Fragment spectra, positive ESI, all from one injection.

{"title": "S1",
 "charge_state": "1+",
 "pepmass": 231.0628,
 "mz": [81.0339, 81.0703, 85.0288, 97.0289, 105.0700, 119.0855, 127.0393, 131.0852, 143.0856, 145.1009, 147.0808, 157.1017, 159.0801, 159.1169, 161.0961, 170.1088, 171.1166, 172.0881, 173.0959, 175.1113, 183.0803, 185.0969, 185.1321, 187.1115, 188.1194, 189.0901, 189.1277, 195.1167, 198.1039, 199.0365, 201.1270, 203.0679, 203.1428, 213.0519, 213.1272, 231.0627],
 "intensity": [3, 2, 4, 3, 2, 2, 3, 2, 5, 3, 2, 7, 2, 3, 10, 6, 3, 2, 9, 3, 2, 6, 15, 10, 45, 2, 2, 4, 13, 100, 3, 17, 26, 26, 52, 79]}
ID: Ion C11H12NaO4+, likely [M+Na]+ of C11H12O4; structure open. Eluted at 214 s.

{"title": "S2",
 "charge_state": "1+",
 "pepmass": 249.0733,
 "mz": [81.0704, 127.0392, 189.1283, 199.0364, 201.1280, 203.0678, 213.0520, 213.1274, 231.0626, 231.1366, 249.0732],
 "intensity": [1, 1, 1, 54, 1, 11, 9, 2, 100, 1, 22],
 "assignment": ["", "", "", "", "", "C10H12NaO3+ (CH2O2 lost)", "", "", "C11H12NaO4+ (H2O lost)", "", "precursor"]}
ID: [M+Na]+ of C11H14O5; best candidate, uncertain: Genipin, COC(=O)C1=COC(O)C2C(CO)=CCC12. Likely class: Prenol lipids. Estimated probability 0.58. Eluted at 214 s.
Structure candidates for C11H14O5 [M+Na]+, most likely first: Genipin, COC(=O)C1=COC(O)C2C(CO)=CCC12: 58%; COC(=O)C1=C2CCC(C)=C2C(O)OC1O: 7%; not listed: 35%

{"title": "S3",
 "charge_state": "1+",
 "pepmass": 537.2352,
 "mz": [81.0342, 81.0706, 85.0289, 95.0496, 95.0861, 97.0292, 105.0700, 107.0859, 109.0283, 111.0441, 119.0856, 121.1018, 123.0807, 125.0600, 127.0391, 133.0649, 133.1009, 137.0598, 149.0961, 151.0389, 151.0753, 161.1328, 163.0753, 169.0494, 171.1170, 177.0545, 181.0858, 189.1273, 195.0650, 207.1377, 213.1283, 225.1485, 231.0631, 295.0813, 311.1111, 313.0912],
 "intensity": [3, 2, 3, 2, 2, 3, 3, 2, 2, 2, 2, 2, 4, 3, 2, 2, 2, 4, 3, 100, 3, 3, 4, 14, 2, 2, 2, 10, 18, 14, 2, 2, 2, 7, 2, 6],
 "assignment": ["", "", "", "", "", "", "", "", "", "", "", "", "", "", "", "", "", "", "", "C8H7O3+", "", "", "", "C8H9O4+", "", "", "", "C13H17O+", "C10H11O4+", "C13H19O2+", "", "", "", "C14H15O7+", "", "C14H17O8+"]}
ID: Composition C27H37O11+; not identified further. Likely class: Tannins. A better scan would help confirm this. Estimated probability 0.93. Eluted at 215 s.

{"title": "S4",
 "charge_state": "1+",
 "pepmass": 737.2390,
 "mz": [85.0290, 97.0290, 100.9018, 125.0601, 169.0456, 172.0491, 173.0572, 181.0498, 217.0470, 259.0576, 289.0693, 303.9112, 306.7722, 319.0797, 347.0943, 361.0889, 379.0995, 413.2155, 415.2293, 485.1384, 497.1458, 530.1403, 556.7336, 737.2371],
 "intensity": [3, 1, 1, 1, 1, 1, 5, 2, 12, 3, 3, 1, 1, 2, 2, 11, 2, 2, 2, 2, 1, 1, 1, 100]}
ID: Small ions: 125.0601 C7H9O2+, 97.0290 C5H5O2+, 85.0290 C4H5O2+. Eluted at 219 s.

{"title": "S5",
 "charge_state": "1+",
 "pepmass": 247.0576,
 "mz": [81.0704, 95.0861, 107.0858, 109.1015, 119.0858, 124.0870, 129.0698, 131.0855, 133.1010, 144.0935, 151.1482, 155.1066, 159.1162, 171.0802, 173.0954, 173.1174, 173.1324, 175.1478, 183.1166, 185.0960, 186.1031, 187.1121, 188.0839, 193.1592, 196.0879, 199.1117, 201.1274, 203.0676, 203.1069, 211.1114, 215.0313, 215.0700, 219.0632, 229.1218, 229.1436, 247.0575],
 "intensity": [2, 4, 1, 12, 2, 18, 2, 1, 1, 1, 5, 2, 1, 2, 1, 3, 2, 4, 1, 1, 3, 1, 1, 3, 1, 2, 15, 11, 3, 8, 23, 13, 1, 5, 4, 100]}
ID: Best ion formula, uncertain: C11H12NaO5+. A better scan would help confirm this. Eluted at 219 s.

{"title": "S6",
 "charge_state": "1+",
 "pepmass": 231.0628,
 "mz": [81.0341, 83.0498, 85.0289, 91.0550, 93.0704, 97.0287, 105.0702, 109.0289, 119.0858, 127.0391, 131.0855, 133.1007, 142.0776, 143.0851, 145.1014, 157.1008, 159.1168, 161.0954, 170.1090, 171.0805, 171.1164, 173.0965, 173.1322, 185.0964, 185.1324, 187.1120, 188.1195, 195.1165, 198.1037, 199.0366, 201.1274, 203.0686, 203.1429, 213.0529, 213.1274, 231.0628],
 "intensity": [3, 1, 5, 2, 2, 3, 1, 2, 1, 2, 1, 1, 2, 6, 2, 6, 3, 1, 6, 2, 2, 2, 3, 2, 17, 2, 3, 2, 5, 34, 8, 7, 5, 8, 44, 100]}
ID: Ion C11H12NaO4+, likely [M+Na]+ of C11H12O4; structure open. Eluted at 220 s.

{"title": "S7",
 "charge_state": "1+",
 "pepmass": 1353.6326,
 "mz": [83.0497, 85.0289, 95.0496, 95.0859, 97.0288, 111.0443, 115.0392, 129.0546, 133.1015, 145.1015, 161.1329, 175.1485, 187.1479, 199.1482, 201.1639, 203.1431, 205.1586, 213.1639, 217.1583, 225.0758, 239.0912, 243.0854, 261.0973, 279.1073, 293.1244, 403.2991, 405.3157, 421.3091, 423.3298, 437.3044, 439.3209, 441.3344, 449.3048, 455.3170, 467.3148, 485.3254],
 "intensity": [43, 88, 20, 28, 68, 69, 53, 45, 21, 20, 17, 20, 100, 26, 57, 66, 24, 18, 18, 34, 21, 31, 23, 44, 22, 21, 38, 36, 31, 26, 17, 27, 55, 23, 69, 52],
 "assignment": ["C5H7O+", "C4H5O2+", "C6H7O+", "C7H11+", "C5H5O2+", "C6H7O2+", "C5H7O3+", "C6H9O3+", "C10H13+", "C11H13+", "C12H17+", "C13H19+", "C14H19+", "C15H19+", "C15H21+", "C14H19O+", "C14H21O+", "C16H21+", "C15H21O+", "C11H13O5+", "C12H15O5+", "", "C11H17O7+", "C11H19O8+", "C12H21O8+", "C29H39O+", "C29H41O+", "", "", "C29H41O3+", "C29H43O3+", "", "C30H41O3+", "C29H43O4+", "C30H43O4+", "C30H45O5+"]}
ID: Best ion formula, uncertain: C63H101O31+. Estimated probability 0.86. Eluted at 223 s.

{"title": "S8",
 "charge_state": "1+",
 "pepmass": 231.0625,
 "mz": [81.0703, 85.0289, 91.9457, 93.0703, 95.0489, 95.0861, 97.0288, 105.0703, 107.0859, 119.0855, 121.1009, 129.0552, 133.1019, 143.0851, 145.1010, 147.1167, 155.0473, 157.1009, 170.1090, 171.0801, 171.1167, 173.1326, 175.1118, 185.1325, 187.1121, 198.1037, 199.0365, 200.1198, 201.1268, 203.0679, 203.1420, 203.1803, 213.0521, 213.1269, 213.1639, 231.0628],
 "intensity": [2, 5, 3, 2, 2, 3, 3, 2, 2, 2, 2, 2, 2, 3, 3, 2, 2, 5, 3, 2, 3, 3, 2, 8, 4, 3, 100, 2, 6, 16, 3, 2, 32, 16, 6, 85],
 "assignment": ["", "C4H5O2+", "", "", "", "", "", "", "", "", "", "", "", "", "", "", "", "", "", "", "", "", "", "", "", "", "C10H8NaO3+ (CH4O lost)", "", "", "C10H12NaO3+ (CO lost)", "", "", "C11H10NaO3+ (H2O lost)", "", "", "precursor"]}
ID: Ion C11H12NaO4+, likely [M+Na]+ of C11H12O4; structure open. A better scan would help confirm this. Estimated probability 0.79. Eluted at 226 s.

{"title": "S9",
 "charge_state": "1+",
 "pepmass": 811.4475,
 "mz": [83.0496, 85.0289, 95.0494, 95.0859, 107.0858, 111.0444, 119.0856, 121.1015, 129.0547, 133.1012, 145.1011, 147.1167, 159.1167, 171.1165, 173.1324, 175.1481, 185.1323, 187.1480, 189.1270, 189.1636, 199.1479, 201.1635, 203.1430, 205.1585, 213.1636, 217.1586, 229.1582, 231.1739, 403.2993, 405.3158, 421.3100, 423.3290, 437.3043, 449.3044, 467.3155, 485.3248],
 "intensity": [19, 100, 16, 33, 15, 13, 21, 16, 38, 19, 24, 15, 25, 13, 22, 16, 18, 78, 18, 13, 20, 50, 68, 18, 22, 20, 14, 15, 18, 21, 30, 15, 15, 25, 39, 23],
 "assignment": ["C5H7O+", "C4H5O2+", "C6H7O+", "C7H11+", "C8H11+", "C6H7O2+", "C9H11+", "C9H13+", "C6H9O3+", "C10H13+", "C11H13+", "C11H15+", "C12H15+", "C13H15+", "C13H17+", "C13H19+", "C14H17+", "C14H19+", "C13H17O+", "C14H21+", "C15H19+", "C15H21+", "C14H19O+", "C14H21O+", "C16H21+", "C15H21O+", "C16H21O+", "C16H23O+", "C29H39O+", "C29H41O+", "C29H41O2+", "", "C29H41O3+", "C30H41O3+", "C30H43O4+", ""]}
ID: Ion C42H67O15+, likely [M+H]+ of C42H66O15; structure open. Likely class: Prenol lipids. Estimated probability 0.89. Eluted at 231 s.

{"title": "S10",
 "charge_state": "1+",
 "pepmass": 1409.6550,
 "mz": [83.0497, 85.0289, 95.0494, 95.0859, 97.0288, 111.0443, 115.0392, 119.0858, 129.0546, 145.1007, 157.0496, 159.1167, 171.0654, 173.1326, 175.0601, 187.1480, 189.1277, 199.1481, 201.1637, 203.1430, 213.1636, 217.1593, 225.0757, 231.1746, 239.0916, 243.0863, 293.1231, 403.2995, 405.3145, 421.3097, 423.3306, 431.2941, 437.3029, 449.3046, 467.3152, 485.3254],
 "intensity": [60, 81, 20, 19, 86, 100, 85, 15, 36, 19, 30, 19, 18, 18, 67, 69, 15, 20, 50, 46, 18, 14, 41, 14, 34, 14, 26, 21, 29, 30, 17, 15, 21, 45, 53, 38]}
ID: Small ions: 173.1326 C13H17+, 159.1167 C12H15+, 129.0546 C6H9O3+, 119.0858 C9H11+, 115.0392 C5H7O3+, 111.0443 C6H7O2+, 97.0288 C5H5O2+, 95.0859 C7H11+, 95.0494 C6H7O+, 85.0289 C4H5O2+, 83.0497 C5H7O+. Eluted at 232 s.

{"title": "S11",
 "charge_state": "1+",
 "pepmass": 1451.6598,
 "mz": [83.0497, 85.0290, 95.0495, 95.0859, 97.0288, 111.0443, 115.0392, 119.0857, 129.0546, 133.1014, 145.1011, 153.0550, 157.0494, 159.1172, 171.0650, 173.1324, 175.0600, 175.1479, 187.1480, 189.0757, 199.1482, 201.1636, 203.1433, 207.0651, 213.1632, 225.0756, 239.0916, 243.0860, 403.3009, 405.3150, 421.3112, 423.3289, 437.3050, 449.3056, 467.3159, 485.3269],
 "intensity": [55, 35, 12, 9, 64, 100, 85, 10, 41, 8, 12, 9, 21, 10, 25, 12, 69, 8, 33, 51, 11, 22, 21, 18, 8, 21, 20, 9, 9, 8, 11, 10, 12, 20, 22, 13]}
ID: Small ions: 173.1324 C13H17+, 159.1172 C12H15+, 153.0550 C8H9O3+, 145.1011 C11H13+, 133.1014 C10H13+, 129.0546 C6H9O3+, 119.0857 C9H11+, 115.0392 C5H7O3+, 111.0443 C6H7O2+, 97.0288 C5H5O2+, 95.0859 C7H11+, 95.0495 C6H7O+, 85.0290 C4H5O2+, 83.0497 C5H7O+. Eluted at 233 s.

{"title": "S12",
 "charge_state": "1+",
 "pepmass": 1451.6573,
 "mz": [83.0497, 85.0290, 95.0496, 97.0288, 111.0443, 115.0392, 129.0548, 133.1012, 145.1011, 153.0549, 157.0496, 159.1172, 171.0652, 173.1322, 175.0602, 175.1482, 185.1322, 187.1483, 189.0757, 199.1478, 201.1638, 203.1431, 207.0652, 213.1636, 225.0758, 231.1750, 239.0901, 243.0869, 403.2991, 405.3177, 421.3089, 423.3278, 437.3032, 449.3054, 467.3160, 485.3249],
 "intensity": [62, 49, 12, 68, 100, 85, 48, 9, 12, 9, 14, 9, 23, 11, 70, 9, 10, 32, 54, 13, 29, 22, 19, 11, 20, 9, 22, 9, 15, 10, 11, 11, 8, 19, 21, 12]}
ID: Small ions: 173.1322 C13H17+, 159.1172 C12H15+, 153.0549 C8H9O3+, 145.1011 C11H13+, 133.1012 C10H13+, 129.0548 C6H9O3+, 115.0392 C5H7O3+, 111.0443 C6H7O2+, 97.0288 C5H5O2+, 95.0496 C6H7O+, 85.0290 C4H5O2+, 83.0497 C5H7O+. Eluted at 234 s.

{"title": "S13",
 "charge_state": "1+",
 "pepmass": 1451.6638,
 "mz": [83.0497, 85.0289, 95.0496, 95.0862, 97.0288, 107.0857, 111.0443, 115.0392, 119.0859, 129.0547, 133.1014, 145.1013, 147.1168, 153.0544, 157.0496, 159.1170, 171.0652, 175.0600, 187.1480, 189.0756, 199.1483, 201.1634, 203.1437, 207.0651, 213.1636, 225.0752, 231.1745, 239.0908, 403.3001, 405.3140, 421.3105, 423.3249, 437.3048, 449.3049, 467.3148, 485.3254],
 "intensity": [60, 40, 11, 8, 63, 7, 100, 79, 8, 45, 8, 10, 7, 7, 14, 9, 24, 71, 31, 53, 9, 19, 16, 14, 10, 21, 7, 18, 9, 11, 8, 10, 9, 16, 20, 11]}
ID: Small ions: 159.1170 C12H15+, 147.1168 C11H15+, 145.1013 C11H13+, 133.1014 C10H13+, 129.0547 C6H9O3+, 119.0859 C9H11+, 115.0392 C5H7O3+, 111.0443 C6H7O2+, 107.0857 C8H11+, 97.0288 C5H5O2+, 95.0862 C7H11+, 95.0496 C6H7O+, 85.0289 C4H5O2+, 83.0497 C5H7O+. Eluted at 234 s.

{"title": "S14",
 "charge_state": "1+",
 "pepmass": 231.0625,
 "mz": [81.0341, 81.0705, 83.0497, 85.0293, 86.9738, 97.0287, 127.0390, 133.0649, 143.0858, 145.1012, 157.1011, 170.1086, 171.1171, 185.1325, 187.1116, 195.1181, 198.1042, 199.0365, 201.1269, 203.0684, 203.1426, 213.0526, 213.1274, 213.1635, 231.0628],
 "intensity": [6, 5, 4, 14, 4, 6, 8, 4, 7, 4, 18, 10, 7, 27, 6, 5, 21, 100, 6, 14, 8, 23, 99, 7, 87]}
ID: Best ion formula, uncertain: C11H12NaO4+. A better scan would help confirm this. Eluted at 235 s.

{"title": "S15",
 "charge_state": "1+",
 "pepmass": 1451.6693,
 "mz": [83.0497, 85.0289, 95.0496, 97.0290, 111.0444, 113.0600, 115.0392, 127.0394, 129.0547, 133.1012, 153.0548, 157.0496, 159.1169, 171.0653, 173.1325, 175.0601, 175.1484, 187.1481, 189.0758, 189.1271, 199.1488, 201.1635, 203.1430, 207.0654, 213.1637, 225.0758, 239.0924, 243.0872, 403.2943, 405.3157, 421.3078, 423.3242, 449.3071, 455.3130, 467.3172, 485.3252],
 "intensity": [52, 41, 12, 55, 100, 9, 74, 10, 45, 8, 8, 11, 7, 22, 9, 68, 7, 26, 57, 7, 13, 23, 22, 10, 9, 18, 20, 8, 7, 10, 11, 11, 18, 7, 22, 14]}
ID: Small ions: 173.1325 C13H17+, 159.1169 C12H15+, 153.0548 C8H9O3+, 133.1012 C10H13+, 129.0547 C6H9O3+, 127.0394 C6H7O3+, 115.0392 C5H7O3+, 113.0600 C6H9O2+, 111.0444 C6H7O2+, 97.0290 C5H5O2+, 95.0496 C6H7O+, 85.0289 C4H5O2+, 83.0497 C5H7O+. Eluted at 235 s.

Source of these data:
Species: Stachytarpheta cayennensis
Acquired on: Q Exactive
Latitude and longitude as deposited: 21.64 N, 158.06 W
Method: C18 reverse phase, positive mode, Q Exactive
Extract: methanol-water (4:1)
Material: plant
Study: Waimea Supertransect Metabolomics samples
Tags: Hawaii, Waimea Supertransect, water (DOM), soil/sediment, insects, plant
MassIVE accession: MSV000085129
